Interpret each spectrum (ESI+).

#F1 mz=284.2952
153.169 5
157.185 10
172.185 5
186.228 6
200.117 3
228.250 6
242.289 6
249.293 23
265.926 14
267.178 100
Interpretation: Ion formula probably C18H38NO+. Much of the strong signal is not assigned to this ion. It comes off at 1882 s.

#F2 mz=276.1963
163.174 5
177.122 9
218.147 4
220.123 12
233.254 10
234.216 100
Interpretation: The ion is C17H26NO2+. A better scan would help confirm this. Much of the strong signal is not assigned to this ion. It comes off at 1894 s.

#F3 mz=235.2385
118.123 100 C6H16NO+
132.138 5 C7H18NO+
Interpretation: Ion formula probably C12H31N2O2+. Estimated probability 0.81. It comes off at 1900 s.

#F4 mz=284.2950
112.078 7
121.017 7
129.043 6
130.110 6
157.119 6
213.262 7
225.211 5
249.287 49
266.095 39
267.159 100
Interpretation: Ion formula probably C18H38NO+. Much of the strong signal is not assigned to this ion. It comes off at 1904 s.

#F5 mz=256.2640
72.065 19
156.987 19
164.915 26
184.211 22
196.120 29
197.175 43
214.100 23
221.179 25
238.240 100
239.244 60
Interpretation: Ion formula probably C16H34NO+. A better scan would help confirm this. Much of the strong signal is not assigned to this ion. It comes off at 1912 s.

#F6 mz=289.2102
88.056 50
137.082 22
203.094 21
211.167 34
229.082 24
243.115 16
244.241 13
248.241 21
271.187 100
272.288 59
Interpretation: By mass alone: 137.082 C6H9N4+. It comes off at 1915 s.

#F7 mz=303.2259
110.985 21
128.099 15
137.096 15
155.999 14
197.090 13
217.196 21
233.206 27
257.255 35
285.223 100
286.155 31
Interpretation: Ion formula probably C13H32N2NaO4+. Another ion of the same compound would help confirm this. Much of the strong signal is not assigned to this ion. It comes off at 1920 s.

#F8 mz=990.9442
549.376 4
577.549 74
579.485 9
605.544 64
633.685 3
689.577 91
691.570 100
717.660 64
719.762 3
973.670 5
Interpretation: The ion is C63H124NO6+. Much of the strong signal is not assigned to this ion. It comes off at 1924 s.

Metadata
Sample origin: Homo sapiens
Instrument: LTQ Orbitrap Velos
Sample metadata: treatment: mock infection; strain: HEK293T-ACE2; material: cells
Data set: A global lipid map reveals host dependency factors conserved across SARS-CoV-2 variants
